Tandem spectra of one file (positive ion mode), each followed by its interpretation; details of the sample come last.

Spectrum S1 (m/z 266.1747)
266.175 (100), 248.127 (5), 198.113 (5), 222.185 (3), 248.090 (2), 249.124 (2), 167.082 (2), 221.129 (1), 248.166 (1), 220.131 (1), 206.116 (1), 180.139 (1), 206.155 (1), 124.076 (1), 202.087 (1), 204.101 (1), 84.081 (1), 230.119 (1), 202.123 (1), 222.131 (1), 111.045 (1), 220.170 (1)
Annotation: Ion formula C15H24NO3+; adduct and structure open. This scan alone may not settle the call. Elutes at 141 s.

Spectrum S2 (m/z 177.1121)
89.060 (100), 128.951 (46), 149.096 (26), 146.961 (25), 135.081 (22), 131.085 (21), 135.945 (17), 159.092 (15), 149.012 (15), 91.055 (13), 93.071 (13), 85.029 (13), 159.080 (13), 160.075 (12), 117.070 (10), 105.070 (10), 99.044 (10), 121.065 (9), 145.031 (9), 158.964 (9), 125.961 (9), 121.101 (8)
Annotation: Ion formula C8H17O4+; adduct and structure open. Elutes at 143 s.

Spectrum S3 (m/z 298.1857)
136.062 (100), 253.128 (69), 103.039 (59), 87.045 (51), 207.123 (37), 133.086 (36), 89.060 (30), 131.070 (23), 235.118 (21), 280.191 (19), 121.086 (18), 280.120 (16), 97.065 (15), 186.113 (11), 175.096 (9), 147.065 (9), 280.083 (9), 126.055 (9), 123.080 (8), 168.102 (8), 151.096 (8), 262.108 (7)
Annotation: Ion formula probably C12H28NO7+. Estimated probability 0.76. Elutes at 146 s.
Peaks:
  87.045 C4H7O2+
  89.060 C4H9O2+
  97.065 C6H9O+
  103.039 C4H7O3+
  126.055 C6H8NO2+
  131.070 C6H11O3+
  136.062 C4H10NO4+
  147.065 C6H11O4+
  151.096 C6H15O4+
  168.102 C9H14NO2+
  186.113 C9H16NO3+
  207.123 C9H19O5+ loss of C3H9NO2
  235.118 C10H19O6+ loss of C2H9NO
  253.128 C10H21O7+ loss of C2H7N

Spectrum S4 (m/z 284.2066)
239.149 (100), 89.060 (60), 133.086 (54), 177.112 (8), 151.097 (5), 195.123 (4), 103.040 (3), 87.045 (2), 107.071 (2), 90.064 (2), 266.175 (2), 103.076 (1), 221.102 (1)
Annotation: Tentatively 3,6,9,12,15-Pentaoxaheptadecan-1-ol, CCOCCOCCOCCOCCOCCO (C12H26O6, [M+NH4]+). Likely class: Organooxygen compounds. Estimated probability 0.55. Elutes at 124 s.
Possible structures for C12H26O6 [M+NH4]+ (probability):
  3,6,9,12,15-Pentaoxaheptadecan-1-ol, CCOCCOCCOCCOCCOCCO, p=55%
  something else, p=45%
Peaks:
  89.060 C4H9O2+
  151.097 C6H15O4+
  195.123 C8H19O5+ loss of C4H11NO
  239.149 C10H23O6+ loss of C2H7N

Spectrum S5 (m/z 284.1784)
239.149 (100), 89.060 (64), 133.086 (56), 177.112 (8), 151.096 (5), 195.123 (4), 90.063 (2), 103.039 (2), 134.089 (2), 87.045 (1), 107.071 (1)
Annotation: Tentatively Hexaethylene glycol, OCCOCCOCCOCCOCCOCCO (C12H26O7, [M+H]+). What was isolated is the M+1 isotope of that ion. Estimated probability 0.52. Elutes at 136 s.

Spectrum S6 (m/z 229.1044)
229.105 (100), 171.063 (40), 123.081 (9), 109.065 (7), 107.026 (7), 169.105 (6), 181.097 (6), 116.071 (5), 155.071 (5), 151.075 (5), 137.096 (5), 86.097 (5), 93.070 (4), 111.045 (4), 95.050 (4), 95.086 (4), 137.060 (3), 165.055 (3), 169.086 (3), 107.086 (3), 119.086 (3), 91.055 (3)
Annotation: By mass alone: 155.071 C8H11O3+, 119.086 C9H11+, 93.070 C7H9+. Elutes at 113 s.

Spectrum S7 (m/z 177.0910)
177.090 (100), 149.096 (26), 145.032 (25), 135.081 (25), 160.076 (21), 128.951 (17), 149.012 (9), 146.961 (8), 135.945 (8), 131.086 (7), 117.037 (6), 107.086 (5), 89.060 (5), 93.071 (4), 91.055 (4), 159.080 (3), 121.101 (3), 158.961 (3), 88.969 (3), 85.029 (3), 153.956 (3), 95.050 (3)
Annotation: Ion formula C11H13O2+; adduct and structure open. Elutes at 109 s.

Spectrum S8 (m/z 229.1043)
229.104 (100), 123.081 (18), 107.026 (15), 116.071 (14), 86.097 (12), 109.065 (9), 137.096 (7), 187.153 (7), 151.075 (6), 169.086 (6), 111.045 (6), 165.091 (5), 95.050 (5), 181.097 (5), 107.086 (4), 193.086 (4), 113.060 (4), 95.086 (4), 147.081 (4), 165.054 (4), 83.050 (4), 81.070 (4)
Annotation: No confident match or formula. Elutes at 137 s.

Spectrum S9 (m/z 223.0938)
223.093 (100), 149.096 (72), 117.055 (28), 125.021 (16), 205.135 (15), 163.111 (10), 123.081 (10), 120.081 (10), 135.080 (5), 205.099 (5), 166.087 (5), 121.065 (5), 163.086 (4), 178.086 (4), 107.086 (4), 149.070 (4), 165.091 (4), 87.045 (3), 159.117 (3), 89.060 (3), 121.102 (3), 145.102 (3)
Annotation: By mass alone: 120.081 C8H10N+, 117.055 C5H9O3+, 107.086 C8H11+. Elutes at 145 s.

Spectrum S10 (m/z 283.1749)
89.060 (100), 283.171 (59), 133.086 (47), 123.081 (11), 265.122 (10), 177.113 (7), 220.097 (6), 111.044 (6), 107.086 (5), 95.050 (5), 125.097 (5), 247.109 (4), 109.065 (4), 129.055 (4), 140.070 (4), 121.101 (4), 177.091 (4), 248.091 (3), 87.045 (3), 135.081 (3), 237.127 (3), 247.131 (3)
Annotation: Ranked ion formulas (unconfirmed): C12H27O7+ (73% of fragment height). If right, neutral C12H26O7, [M+H]+. Under C12H27O7+: main product ions: 177.113 C8H17O4+, 125.097 C8H13O+, 111.044 C6H7O2+, 107.086 C8H11+, 95.050 C6H7O+, 89.060 C4H9O2+. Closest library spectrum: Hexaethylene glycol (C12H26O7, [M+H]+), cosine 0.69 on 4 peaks; too weak to name it. Elutes at 104 s.

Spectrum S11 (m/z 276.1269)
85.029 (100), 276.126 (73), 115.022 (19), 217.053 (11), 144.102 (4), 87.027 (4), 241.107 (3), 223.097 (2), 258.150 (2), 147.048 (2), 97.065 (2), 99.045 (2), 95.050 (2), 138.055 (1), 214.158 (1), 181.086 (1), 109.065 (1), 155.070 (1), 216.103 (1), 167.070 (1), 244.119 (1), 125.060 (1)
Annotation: Ion formula probably C12H22NO4S+. Estimated probability 0.88. Elutes at 101 s.
Peaks:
  85.029 C4H5O2+
  115.022 C5H7OS+
  217.053 C9H13O4S+ loss of C3H9N
  276.126 precursor

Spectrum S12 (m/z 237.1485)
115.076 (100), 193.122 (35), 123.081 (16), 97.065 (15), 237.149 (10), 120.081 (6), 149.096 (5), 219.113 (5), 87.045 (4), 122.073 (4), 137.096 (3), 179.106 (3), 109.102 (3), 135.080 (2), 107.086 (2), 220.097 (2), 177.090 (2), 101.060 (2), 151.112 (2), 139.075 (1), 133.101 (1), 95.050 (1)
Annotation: Likely formula C14H20O3 ([M+H]+, ion C14H21O3+). Estimated probability 0.86. Elutes at 117 s.
Peaks:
  87.045 C4H7O2+
  97.065 C6H9O+
  115.076 C6H11O2+
  193.122 C12H17O2+ loss of C2H4O
  237.149 precursor

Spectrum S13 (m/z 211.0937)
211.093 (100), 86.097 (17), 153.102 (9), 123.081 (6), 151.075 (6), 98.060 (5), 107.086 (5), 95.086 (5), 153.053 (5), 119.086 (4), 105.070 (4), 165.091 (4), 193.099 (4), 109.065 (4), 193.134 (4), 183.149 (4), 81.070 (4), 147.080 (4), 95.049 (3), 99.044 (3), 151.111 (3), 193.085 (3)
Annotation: Mass differences fit H2O to 193.085. By mass alone: 99.044 C5H7O2+, 95.086 C7H11+, 81.070 C6H9+. Elutes at 119 s.

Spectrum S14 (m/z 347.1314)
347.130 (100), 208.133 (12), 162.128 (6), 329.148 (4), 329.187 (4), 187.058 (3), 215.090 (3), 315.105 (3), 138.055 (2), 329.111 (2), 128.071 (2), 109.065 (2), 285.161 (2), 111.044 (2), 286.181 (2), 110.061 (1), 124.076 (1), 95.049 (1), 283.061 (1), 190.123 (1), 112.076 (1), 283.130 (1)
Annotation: Ion formula C13H24NaO9+; adduct and structure open. Another ion of the same compound would help confirm this. Elutes at 132 s.

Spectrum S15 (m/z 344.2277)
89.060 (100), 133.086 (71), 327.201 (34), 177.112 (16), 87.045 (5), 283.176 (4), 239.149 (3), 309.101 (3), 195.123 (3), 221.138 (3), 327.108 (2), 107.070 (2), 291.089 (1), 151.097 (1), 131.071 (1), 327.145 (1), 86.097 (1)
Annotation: [M+NH4]+ of C14H30O8, probably heptaethylene glycol, OCCOCCOCCOCCOCCOCCOCCO. Likely class: Organooxygen compounds. Estimated probability 0.86. Elutes at 144 s.
Possible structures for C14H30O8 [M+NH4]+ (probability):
  heptaethylene glycol, OCCOCCOCCOCCOCCOCCOCCO, p=86%
  something else, p=14%
Peaks:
  87.045 C4H7O2+
  89.060 C4H9O2+ (piece *CCOCCO)
  177.112 C8H17O4+ (piece *CCOCCOCCOCCO)

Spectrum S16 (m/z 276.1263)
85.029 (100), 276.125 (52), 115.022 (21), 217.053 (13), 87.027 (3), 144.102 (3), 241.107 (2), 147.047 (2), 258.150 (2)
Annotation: Mass differences fit C3H9N to 217.053. Ranked ion formulas (unconfirmed): C12H22NO4S+ (70% of fragment height). If right, neutral C12H21NO4S, [M+H]+. Under C12H22NO4S+: fragments: 217.053 C9H13O4S+, 115.022 C5H7OS+, 85.029 C4H5O2+. Elutes at 139 s.

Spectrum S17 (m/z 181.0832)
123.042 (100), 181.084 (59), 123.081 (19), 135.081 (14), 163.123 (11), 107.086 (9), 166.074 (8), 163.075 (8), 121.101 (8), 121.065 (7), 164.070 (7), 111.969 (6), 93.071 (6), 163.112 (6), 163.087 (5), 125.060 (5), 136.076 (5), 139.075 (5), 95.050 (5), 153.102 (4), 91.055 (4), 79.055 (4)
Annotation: Ion formula probably C8H14NaO3+. The call may need more than this one scan. Estimated probability 0.72. Elutes at 134 s.
Peaks:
  93.071 C7H9+ loss of CH5NaO3
  95.050 C6H7O+ loss of C2H7NaO2
  107.086 C8H11+ loss of H3NaO3
  121.065 C8H9O+ loss of H5NaO2
  123.042 C5H8NaO2+ loss of C3H6O
  125.060 C7H9O2+ loss of CH5NaO
  139.075 C8H11O2+ loss of H3NaO
  181.084 precursor

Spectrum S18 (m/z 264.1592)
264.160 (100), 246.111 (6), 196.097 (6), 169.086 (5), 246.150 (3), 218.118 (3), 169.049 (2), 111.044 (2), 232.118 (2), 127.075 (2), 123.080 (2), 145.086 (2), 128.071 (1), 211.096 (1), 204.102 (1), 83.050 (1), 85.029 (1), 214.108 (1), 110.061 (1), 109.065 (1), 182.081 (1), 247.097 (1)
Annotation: Ion formula probably C15H22NO3+. Estimated probability 0.82. Elutes at 108 s.
Peaks:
  83.050 C5H7O+
  85.029 C4H5O2+
  109.065 C7H9O+
  110.061 C6H8NO+
  111.044 C6H7O2+
  127.075 C7H11O2+
  128.071 C6H10NO2+
  145.086 C7H13O3+
  169.086 C9H13O3+ loss of C6H9N
  182.081 C9H12NO3+ loss of C6H10
  196.097 C10H14NO3+ loss of C5H8
  204.102 C12H14NO2+ loss of C3H8O
  218.118 C13H16NO2+ loss of C2H6O
  246.150 C15H20NO2+ loss of H2O
  264.160 precursor

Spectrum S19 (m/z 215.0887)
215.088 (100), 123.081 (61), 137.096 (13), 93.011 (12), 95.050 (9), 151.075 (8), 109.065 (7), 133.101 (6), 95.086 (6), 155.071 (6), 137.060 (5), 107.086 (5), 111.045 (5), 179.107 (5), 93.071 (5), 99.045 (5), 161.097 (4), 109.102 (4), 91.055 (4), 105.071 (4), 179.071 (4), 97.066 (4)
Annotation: Ion formula probably C8H16NaO5+. This scan alone may not settle the call. Estimated probability 0.72. Elutes at 114 s.
Peaks:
  91.055 C7H7+
  93.071 C7H9+
  95.050 C6H7O+
  95.086 C7H11+
  97.066 C6H9O+
  99.045 C5H7O2+
  105.071 C8H9+
  107.086 C8H11+
  109.065 C7H9O+
  111.045 C6H7O2+
  137.060 C8H9O2+ loss of H7NaO3
  155.071 C8H11O3+ loss of H5NaO2
  215.088 precursor

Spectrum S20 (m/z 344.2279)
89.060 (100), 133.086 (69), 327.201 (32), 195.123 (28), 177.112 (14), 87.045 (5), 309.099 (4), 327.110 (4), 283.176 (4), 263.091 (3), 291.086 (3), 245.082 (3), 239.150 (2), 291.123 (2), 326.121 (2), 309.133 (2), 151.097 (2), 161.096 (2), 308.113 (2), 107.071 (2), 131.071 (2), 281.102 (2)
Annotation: Tentatively heptaethylene glycol, OCCOCCOCCOCCOCCOCCOCCO (C14H30O8, [M+NH4]+). Estimated probability 0.52. Elutes at 120 s.
Possible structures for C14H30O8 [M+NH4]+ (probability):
  heptaethylene glycol, OCCOCCOCCOCCOCCOCCOCCO, p=52%
  something else, p=48%
Peaks:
  87.045 C4H7O2+
  89.060 C4H9O2+
  177.112 C8H17O4+
  195.123 C8H19O5+
  327.201 C14H31O8+ loss of NH3

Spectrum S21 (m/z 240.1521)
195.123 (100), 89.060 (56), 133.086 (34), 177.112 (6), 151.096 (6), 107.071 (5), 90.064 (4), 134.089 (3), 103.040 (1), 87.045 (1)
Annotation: [M+H]+ of C10H22O6, probably pentaethylene glycol, OCCOCCOCCOCCOCCO. Likely class: Organooxygen compounds. What was isolated is the M+1 isotope of that ion. Estimated probability 0.83. Elutes at 100 s.

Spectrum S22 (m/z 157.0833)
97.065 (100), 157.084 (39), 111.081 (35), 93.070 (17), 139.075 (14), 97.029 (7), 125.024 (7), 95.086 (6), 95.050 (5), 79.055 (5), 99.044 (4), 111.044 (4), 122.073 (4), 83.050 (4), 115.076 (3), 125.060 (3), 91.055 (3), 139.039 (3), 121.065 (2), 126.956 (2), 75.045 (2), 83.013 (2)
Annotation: By mass alone: 97.029 C5H5O2+. Elutes at 128 s.

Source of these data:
Source given for the study: environmental samples
Mass spectrometer: Q Exactive
This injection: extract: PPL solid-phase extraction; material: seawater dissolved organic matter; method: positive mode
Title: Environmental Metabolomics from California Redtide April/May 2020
